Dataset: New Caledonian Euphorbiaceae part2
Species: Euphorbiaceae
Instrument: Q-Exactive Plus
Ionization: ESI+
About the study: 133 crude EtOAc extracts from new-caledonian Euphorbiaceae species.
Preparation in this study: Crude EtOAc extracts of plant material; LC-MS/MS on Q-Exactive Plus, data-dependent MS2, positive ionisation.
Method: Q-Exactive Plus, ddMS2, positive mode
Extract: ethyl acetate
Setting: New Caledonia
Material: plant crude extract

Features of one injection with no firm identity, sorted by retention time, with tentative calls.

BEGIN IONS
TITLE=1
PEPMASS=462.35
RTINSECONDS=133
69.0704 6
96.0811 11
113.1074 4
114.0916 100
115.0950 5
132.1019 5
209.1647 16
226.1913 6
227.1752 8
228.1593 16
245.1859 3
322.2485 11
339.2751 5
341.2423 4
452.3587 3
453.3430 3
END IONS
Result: Fragments with one fitting formula: 132.1019 C6H14NO2+, 114.0916 C6H12NO+, 96.0811 C6H10N+, 69.0704 C5H9+.

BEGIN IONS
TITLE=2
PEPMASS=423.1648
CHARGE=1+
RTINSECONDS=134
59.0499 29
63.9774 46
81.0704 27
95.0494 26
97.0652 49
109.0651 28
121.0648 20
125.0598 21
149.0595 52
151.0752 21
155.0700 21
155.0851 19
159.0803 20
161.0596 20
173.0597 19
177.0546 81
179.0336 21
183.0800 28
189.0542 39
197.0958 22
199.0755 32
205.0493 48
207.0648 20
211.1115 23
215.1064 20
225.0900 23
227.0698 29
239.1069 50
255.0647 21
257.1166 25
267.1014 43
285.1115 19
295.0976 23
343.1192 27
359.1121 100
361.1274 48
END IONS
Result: Fragments with one fitting formula: 125.0598 C7H9O2+, 121.0648 C8H9O+, 109.0651 C7H9O+, 97.0652 C6H9O+, 95.0494 C6H7O+, 81.0704 C6H9+.

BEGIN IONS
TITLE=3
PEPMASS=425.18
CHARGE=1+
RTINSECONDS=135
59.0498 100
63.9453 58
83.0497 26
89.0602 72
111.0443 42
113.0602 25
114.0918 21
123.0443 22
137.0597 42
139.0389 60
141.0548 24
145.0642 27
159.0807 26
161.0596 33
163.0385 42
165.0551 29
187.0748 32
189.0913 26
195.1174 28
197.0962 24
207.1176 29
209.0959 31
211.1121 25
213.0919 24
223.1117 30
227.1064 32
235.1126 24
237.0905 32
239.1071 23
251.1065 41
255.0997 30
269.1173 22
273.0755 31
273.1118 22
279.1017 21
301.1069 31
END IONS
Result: Fragments with one fitting formula: 141.0548 C7H9O3+, 139.0389 C7H7O3+, 123.0443 C7H7O2+, 114.0918 C6H12NO+, 113.0602 C6H9O2+, 111.0443 C6H7O2+, 89.0602 C4H9O2+, 83.0497 C5H7O+, 59.0498 C3H7O+.

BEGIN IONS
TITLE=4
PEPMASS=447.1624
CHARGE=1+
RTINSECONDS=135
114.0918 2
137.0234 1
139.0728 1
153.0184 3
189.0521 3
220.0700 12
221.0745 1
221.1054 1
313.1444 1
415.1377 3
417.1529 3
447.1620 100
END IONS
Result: Fragments with one fitting formula: 114.0918 C6H12NO+.

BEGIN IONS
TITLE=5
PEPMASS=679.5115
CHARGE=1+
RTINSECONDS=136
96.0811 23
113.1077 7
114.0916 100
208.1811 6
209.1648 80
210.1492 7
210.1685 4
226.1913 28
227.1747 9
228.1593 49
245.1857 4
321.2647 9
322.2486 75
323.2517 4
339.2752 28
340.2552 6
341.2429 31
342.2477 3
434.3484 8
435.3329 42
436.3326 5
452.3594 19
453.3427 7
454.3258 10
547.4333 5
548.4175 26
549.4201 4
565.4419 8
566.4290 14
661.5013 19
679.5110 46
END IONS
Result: Fragments with one fitting formula: 114.0916 C6H12NO+, 113.1077 C6H13N2+, 96.0811 C6H10N+.

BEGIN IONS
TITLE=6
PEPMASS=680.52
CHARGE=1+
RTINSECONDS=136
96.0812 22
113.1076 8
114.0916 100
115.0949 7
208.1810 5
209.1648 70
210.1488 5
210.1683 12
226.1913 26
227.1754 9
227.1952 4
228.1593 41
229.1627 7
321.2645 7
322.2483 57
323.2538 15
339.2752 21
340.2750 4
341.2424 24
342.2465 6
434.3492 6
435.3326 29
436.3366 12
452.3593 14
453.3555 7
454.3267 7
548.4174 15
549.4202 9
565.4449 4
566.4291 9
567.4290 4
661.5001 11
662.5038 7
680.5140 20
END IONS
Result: Fragments with one fitting formula: 114.0916 C6H12NO+, 113.1076 C6H13N2+, 96.0812 C6H10N+.

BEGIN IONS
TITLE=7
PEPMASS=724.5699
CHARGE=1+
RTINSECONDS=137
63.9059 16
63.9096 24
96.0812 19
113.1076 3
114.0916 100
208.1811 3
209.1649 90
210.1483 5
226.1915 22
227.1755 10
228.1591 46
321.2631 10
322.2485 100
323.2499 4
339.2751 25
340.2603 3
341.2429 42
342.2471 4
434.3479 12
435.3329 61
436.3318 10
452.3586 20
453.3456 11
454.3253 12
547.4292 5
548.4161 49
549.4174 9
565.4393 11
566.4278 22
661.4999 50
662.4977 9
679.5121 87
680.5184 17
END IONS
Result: Fragments with one fitting formula: 114.0916 C6H12NO+, 96.0812 C6H10N+.

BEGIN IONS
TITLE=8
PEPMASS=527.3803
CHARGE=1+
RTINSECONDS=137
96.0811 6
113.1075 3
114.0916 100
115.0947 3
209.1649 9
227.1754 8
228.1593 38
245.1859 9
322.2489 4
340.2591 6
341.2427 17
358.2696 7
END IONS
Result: Fragments with one fitting formula: 114.0916 C6H12NO+, 96.0811 C6H10N+.
